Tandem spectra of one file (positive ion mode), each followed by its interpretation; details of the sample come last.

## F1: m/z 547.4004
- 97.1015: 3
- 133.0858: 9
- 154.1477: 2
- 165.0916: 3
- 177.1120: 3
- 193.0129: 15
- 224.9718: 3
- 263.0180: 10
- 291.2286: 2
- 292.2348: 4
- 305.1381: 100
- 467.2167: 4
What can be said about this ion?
Ion C33H55O6+, likely [M+H]+ of C33H54O6; structure open. Class: Benzene and substituted derivatives. Confidence 0.95. Eluted at 89.1 min.
Chance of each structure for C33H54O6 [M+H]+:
- Tris(2-ethylhexyl)trimellitate, CCCCC(CC)COC(=O)c1ccc(C(=O)OCC(CC)CCCC)c(C(=O)OCC(CC)CCCC)c1: 0.25
- trioctyl benzene-1,2,4-tricarboxylate, CCCCCCCCOC(=O)c1ccc(C(=O)OCCCCCCCC)c(C(=O)OCCCCCCCC)c1: 0.19
- tris(6-methylheptyl) benzene-1,2,4-tricarboxylate, CC(C)CCCCCOC(=O)c1ccc(C(=O)OCCCCCC(C)C)c(C(=O)OCCCCCC(C)C)c1: 0.05
- something else: 0.51
Peaks:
- 305.1381 = C17H21O5+
- 193.0129 = C9H5O5+

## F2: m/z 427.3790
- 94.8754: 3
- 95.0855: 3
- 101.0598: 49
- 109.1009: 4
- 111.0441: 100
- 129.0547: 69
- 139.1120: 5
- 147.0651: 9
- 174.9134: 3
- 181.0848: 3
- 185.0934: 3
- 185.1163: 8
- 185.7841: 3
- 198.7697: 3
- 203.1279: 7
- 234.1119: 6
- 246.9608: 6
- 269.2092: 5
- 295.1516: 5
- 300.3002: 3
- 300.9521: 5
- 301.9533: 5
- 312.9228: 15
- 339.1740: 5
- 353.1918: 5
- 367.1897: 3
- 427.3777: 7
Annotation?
Ion C26H51O4+, likely [M+H]+ of C26H50O4; structure open. Class: Fatty Acyls. Confidence 0.96. Eluted at 88.9 min.
Chance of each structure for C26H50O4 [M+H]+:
- bis(8-methylnonyl) hexanedioate, CC(C)CCCCCCCOC(=O)CCCCC(=O)OCCCCCCCC(C)C: 0.21
- didecyl hexanedioate, CCCCCCCCCCOC(=O)CCCCC(=O)OCCCCCCCCCC: 0.08
- bis(5-methyl-2-propan-2-ylhexyl) hexanedioate, CC(C)CCC(COC(=O)CCCCC(=O)OCC(CCC(C)C)C(C)C)C(C)C: 0.03
- something else: 0.68
Peaks:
- 427.3777 = C26H51O4+ precursor
- 203.1279 = C10H19O4+
- 147.0651 = C6H11O4+
- 139.1120 = C9H15O+
- 129.0547 = C6H9O3+
- 111.0441 = C6H7O2+
- 101.0598 = C5H9O2+

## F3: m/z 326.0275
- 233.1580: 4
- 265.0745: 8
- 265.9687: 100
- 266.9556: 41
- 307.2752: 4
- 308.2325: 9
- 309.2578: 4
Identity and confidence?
Likely inorganic or metal-containing ion. A better scan would help confirm this. Confidence 0.78. Eluted at 89.0 min.

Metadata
Sample origin: Homo sapiens
Acquired on: LTQ Orbitrap Velos
Study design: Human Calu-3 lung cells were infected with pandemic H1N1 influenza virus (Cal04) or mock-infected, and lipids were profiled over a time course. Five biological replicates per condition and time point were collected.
Sample: treatment: mock infection; strain: Calu-3; method: lipidomics LC-MS/MS, positive mode, C18 column, LTQ Orbitrap Velos; time: 0 h; material: cultured lung cells, lipid extract; extract: MPLEx chloroform/methanol, organic phase (lipids)
Study: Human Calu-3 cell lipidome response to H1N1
Keywords: omics, lipidomics, H7N9
